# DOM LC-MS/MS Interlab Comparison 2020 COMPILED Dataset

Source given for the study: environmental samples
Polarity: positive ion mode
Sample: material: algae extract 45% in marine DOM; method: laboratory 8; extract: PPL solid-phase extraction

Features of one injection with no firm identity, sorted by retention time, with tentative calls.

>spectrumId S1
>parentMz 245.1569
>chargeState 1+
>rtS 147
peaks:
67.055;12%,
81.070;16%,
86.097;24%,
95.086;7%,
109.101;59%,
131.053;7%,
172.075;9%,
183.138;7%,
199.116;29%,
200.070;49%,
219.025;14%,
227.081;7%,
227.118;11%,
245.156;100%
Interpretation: Mass differences fit C2H6O to 199.116. By mass alone: 109.101 C8H13+, 95.086 C7H11+. No formula scored well. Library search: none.

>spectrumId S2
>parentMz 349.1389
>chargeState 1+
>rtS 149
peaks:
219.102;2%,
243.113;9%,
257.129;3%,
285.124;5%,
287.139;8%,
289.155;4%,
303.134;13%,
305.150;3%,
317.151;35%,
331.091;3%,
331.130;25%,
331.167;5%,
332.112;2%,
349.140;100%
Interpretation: Mass differences fit H2O to 331.130, CH2O2 to 303.134, CH2O2 + H2O to 285.124. Main product ions: 331.130 C17H19N2O5+, 303.134 C16H19N2O4+, 287.139 C16H19N2O3+, 285.124 C16H17N2O3+, 257.129 C15H17N2O2+, 243.113 C14H15N2O2+. The ion is C17H21N2O6+.

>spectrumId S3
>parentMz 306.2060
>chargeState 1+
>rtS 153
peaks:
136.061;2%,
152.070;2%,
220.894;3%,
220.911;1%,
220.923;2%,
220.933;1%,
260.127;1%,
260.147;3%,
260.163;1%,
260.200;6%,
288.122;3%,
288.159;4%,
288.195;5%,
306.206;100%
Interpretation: Mass differences fit H2O to 288.195, CH2O2 to 260.200. Main product ions: 288.195 C18H26NO2+, 260.200 C17H26NO+, 152.070 C8H10NO2+. Likely formula C18H27NO3 ([M+H]+, ion C18H28NO3+).

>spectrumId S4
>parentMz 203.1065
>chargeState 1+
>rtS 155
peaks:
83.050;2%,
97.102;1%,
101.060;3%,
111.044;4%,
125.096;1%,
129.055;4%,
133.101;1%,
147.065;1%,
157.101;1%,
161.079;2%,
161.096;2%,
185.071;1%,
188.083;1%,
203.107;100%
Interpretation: Mass differences fit C2H2O to 161.096, CH2O2 to 157.101. Main product ions: 161.096 C11H13O+, 157.101 C12H13+, 133.101 C10H13+, 111.044 C6H7O2+, 101.060 C5H9O2+, 83.050 C5H7O+. Ion formula probably C13H15O2+.

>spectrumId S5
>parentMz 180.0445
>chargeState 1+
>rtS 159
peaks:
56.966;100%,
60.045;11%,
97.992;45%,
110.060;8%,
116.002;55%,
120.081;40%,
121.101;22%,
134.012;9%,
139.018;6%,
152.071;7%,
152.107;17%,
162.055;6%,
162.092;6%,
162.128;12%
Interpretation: Reads as calcium adduct ion (CaC6H10N3O+).

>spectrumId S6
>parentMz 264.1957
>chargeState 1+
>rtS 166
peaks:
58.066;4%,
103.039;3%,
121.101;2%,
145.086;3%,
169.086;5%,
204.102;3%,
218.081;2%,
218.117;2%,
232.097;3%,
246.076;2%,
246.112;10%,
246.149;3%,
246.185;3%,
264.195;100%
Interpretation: Mass differences fit H2O to 246.185. Ion formula probably C16H26NO2+. This scan alone may not settle the call.

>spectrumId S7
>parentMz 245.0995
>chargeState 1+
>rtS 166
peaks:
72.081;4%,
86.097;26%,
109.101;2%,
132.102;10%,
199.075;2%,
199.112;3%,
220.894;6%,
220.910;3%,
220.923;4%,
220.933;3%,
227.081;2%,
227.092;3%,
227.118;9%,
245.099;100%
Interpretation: By mass alone: 86.097 C5H12N+. Commonly read as 86.097 (leucine or isoleucine immonium), though other structures fit. No formula scored well. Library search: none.

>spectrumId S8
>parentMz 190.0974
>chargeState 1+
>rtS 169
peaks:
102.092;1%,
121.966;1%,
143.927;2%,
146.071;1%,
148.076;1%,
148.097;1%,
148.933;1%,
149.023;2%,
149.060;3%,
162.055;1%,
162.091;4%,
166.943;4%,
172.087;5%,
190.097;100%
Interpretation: Mass differences fit H2O to 172.087. Fragment formulas: 172.087 C10H10N3+, 146.071 C8H8N3+. Ion formula probably C10H12N3O+.

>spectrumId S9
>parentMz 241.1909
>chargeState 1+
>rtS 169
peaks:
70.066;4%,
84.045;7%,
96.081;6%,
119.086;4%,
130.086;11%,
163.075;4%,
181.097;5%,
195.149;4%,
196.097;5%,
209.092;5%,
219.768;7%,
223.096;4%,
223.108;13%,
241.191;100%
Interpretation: Mass differences fit C2H6O to 195.149. Ion formula probably C13H25N2O2+. Another ion of the same compound would help confirm this.

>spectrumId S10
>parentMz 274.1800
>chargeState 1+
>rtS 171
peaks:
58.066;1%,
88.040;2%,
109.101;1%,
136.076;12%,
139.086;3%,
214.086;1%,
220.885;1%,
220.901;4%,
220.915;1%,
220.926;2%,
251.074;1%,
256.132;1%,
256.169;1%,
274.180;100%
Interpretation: Main product ions: 136.076 C8H10NO+, 88.040 C3H6NO2+. Ion formula probably C17H24NO2+.

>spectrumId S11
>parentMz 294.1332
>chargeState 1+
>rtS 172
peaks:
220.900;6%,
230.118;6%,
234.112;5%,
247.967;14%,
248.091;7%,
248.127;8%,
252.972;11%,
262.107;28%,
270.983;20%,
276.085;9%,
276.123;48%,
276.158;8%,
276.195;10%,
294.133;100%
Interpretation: Mass differences fit H2O to 276.123, CH4O to 262.107, CH2O2 to 248.127, CH2O2 + H2O to 230.118. Peaks explained: 276.123 C15H18NO4+, 262.107 C14H16NO4+, 234.112 C13H16NO3+, 230.118 C14H16NO2+. The ion is C15H20NO5+.

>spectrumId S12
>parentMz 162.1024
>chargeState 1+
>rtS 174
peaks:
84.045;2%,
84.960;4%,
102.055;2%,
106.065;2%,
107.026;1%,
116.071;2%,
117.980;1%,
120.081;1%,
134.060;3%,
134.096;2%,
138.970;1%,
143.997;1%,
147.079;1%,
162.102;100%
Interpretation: By mass alone: 134.096 C9H12N+, 120.081 C8H10N+, 106.065 C7H8N+. Commonly read as 120.081 (phenylalanine immonium), though other structures fit. No formula scored well. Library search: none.

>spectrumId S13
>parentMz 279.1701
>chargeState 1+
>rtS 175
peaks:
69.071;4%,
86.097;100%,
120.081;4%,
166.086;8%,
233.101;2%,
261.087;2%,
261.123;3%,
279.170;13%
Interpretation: Peaks explained: 166.086 C9H12NO2+, 120.081 C8H10N+, 86.097 C5H12N+, 69.071 C5H9+. [M+H]+ of C15H22N2O3; a weak lead is H-Leu-Phe-OH, CC(C)CC(N)C(=O)NC(Cc1ccccc1)C(=O)O or something close to it. Class: Carboxylic acids and derivatives.
Ranked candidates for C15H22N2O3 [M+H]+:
- H-Leu-Phe-OH, CC(C)CC(N)C(=O)NC(Cc1ccccc1)C(=O)O, p=18%
- H-Ile-Phe, CCC(C)C(N)C(=O)NC(Cc1ccccc1)C(=O)O, p=7%
- other, p=75%

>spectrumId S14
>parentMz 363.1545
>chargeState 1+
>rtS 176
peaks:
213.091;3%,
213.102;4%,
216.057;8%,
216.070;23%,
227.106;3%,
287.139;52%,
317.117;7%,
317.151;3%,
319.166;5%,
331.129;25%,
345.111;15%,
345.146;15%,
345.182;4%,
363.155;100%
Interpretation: Mass differences fit CH4O to 331.129, CO2 to 319.166. Likely formula C18H22N2O6 ([M+H]+, ion C18H23N2O6+). This scan alone may not settle the call.

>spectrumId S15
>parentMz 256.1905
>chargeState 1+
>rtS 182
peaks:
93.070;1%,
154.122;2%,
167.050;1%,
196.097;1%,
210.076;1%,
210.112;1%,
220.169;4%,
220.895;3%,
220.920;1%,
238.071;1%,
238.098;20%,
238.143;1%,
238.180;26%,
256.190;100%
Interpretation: Mass differences fit H2O to 238.180, 2 H2O to 220.169. Assigned ions: 238.180 C14H24NO2+, 220.169 C14H22NO+, 154.122 C9H16NO+. Ion formula probably C14H26NO3+.

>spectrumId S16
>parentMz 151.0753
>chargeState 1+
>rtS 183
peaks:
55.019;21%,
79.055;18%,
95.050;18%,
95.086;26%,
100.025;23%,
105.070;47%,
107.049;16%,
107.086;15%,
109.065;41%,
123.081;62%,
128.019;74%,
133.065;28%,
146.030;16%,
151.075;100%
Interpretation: Mass differences fit H2O to 133.065, CO to 123.081, C2H2O to 109.065, CH2O2 to 105.070. Assigned ions: 123.081 C8H11O+, 109.065 C7H9O+, 105.070 C8H9+. The ion is C9H11O2+.

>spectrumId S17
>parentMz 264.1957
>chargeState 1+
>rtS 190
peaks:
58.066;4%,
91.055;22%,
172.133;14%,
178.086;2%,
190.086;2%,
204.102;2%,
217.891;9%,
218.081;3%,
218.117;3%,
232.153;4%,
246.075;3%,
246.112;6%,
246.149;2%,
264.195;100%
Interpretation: Fragments: 172.133 C9H18NO2+, 91.055 C7H7+. Likely formula C16H26NO2 ([M]+, ion C16H26NO2+).
Ranked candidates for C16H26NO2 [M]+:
- COC(=O)CCCCC[N+](C)(C)Cc1ccccc1 (in silico), p=7%
- C[N+](C)(CCCCCCC(=O)O)Cc1ccccc1 (in silico), p=4%
- other, p=89%

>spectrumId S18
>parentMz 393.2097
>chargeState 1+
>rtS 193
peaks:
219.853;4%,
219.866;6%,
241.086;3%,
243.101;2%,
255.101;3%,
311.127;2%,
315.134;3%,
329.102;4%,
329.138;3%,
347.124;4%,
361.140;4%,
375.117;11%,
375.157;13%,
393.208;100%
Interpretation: No formula scored well. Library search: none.

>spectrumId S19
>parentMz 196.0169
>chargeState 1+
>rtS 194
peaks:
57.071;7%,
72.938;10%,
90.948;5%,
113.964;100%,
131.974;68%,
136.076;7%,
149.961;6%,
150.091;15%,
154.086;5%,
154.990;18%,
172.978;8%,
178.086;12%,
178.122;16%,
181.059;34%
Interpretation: Likely inorganic or metal-containing ion.

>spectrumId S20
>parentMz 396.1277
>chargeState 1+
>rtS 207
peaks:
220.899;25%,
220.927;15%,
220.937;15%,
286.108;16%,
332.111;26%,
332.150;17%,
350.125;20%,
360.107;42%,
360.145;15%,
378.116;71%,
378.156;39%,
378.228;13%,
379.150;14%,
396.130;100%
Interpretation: Mass differences fit 2 H2O to 360.107, CH2O2 + H2O to 332.111. No formula scored well. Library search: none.

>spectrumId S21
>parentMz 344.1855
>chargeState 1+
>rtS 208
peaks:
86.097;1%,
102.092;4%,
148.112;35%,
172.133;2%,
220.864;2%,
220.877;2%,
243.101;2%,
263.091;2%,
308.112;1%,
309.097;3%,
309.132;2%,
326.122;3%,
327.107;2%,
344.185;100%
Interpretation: Main product ions: 148.112 C10H14N+, 102.092 C5H12NO+. Ion formula probably C20H26NO4+.

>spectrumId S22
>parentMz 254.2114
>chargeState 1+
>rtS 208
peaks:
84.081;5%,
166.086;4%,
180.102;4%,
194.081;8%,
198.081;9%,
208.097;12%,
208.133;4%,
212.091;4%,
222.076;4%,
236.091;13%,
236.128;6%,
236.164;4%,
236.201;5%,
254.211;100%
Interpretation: Mass differences fit H2O to 236.201. Peaks explained: 236.201 C15H26NO+, 84.081 C5H10N+. Ion formula probably C15H28NO2+.

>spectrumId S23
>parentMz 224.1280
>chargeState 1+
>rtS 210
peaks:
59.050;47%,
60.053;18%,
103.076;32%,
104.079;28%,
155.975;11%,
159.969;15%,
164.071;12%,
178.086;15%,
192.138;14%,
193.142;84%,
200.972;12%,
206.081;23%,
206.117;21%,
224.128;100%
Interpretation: Mass differences fit H2O to 206.117, C2H6O to 178.086. Fragment formulas: 103.076 C5H11O2+, 59.050 C3H7O+. Ion formula probably C12H18NO3+.

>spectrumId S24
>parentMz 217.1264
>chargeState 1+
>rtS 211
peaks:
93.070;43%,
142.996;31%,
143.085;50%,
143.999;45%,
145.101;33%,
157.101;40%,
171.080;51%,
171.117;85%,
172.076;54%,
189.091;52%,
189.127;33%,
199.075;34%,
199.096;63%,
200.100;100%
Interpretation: Mass differences fit NH3 to 200.100. No formula scored well. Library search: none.

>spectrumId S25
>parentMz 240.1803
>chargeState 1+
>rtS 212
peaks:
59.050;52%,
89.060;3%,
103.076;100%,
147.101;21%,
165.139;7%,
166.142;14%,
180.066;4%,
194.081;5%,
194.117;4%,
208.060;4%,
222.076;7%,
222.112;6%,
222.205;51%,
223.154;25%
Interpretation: Mass differences fit NH3 to 223.154. Main product ions: 223.154 C10H23O5+, 103.076 C5H11O2+, 59.050 C3H7O+. [M+NH4]+ of C10H22O5, probably Tetraglyme, COCCOCCOCCOCCOC. Class: Organooxygen compounds.
Ranked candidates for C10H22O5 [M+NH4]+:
- Tetraglyme, COCCOCCOCCOCCOC, p=88%
- other, p=12%

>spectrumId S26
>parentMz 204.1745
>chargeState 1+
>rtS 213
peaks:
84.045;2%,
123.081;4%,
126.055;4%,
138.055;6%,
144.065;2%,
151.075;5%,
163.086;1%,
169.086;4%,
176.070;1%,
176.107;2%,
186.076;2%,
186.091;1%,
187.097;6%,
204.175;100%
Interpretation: No formula scored well. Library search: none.

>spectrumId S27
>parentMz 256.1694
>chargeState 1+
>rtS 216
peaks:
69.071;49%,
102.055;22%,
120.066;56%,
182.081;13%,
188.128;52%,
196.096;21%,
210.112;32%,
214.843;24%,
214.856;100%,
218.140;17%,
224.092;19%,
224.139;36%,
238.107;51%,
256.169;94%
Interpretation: No formula scored well. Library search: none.

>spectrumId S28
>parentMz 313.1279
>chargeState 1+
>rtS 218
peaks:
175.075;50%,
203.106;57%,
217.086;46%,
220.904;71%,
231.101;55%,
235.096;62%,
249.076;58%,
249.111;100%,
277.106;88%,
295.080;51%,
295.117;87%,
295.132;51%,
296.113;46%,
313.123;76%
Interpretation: Mass differences fit H2O to 295.117, CH2O2 + H2O to 249.111. Main product ions: 295.117 C15H19O6+, 249.076 C13H13O5+, 235.096 C13H15O4+, 231.101 C14H15O3+, 203.106 C13H15O2+, 175.075 C11H11O2+. Likely formula C15H20O7 ([M+H]+, ion C15H21O7+).

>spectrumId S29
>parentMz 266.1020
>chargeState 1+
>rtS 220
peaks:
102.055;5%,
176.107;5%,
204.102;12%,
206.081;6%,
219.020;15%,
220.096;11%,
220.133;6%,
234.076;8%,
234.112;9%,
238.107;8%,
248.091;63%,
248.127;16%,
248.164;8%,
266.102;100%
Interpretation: Mass differences fit H2O to 248.091, CO to 238.107, CH4O to 234.076, CH2O2 to 220.096. Peaks explained: 248.091 C13H14NO4+, 238.107 C12H16NO4+, 234.076 C12H12NO4+, 204.102 C12H14NO2+. Likely formula C13H15NO5 ([M+H]+, ion C13H16NO5+).
